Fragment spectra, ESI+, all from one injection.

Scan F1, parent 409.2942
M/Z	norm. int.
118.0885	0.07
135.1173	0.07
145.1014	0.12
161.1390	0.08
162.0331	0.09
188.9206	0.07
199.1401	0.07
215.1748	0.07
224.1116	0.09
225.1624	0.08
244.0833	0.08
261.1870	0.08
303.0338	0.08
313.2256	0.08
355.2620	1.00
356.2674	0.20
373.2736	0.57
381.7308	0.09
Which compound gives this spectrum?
C24H41O5+; most likely C24H40O5 as [M+H]+. No structure assigned. Likely class: Steroids and steroid derivatives. Confidence 0.84. It comes off at 4.6 min.
Peak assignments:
  m/z 135.1173 C10H15+
  m/z 145.1014 C11H13+
  m/z 261.1870 C17H25O2+ (loss of C7H16O3)
  m/z 355.2620 C24H35O2+ (loss of 3 H2O)
  m/z 373.2736 C24H37O3+ (loss of 2 H2O)
Candidates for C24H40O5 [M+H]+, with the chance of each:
  Muricholic acid, CC(CCC(=O)O)C1CCC2C3C(O)C(O)C4CC(O)CCC4(C)C3CCC12C 0.10
  cholic acid, CC(CCC(=O)O)C1CCC2C3C(O)CC4CC(O)CCC4(C)C3CC(O)C12C 0.04
  other 0.86

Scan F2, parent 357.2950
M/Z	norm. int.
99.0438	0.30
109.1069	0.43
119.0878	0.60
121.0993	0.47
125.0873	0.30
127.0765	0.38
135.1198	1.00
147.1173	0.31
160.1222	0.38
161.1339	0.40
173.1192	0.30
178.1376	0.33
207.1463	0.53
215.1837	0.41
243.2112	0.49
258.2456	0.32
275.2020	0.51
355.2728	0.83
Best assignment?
By mass alone: 147.1173 C11H15+, 127.0765 C7H11O2+. No confident formula. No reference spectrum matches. It comes off at 4.7 min.

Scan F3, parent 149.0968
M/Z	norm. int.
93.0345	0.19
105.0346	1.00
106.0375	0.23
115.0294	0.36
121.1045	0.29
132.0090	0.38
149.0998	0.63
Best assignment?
Tentative composition C10H13O+. This scan alone may not settle the call. It comes off at 4.8 min.

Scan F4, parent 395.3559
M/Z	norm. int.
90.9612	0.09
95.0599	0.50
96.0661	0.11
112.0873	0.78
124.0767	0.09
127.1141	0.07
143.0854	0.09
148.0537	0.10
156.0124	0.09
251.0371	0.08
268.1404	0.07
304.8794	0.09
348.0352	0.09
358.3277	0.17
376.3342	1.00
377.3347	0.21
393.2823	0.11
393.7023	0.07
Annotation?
By mass alone: 143.0854 C11H11+, 124.0767 C7H10NO+. No confident formula. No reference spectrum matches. It comes off at 5.0 min.

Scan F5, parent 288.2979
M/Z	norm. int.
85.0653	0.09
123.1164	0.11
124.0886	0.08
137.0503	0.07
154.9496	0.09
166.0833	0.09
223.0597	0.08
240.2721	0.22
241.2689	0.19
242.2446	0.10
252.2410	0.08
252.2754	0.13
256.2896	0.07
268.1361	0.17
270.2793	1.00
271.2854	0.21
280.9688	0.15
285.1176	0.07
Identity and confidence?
Losses from the precursor: 2 H2O to 252.2754. No confident formula. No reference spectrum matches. It comes off at 5.4 min.

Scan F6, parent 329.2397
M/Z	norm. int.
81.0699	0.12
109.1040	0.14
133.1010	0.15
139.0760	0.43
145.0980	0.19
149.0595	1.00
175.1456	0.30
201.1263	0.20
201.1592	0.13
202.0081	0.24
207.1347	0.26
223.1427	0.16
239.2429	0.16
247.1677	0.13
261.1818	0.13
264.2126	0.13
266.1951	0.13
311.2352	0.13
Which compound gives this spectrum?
By mass alone: 81.0699 C6H9+. No confident formula. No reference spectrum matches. It comes off at 7.0 min.

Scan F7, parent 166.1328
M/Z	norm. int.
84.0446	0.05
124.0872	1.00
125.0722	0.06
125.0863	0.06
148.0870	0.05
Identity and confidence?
No confident formula. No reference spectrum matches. It comes off at 9.4 min.

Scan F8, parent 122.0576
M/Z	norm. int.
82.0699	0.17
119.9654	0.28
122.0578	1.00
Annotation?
Tentative composition C5H9NNaO+. This ion alone may not settle the call. It comes off at 10.1 min.

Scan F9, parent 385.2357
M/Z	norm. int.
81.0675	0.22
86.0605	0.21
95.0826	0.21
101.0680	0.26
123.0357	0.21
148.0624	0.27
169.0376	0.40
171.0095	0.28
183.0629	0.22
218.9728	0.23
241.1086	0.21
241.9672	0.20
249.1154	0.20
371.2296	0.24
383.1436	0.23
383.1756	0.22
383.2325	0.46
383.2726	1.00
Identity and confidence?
By mass alone: 86.0605 C4H8NO+. No confident formula. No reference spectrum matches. It comes off at 10.4 min.

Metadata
Source: Homo sapiens
Mass spectrometer: impact
Clinical group: healthy
Extract: ethanol-water (9:1)
Method: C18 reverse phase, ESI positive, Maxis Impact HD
Time: day 0
Material: feces
Title: Malawi Legume Study
Tags: Stool, metabolomics
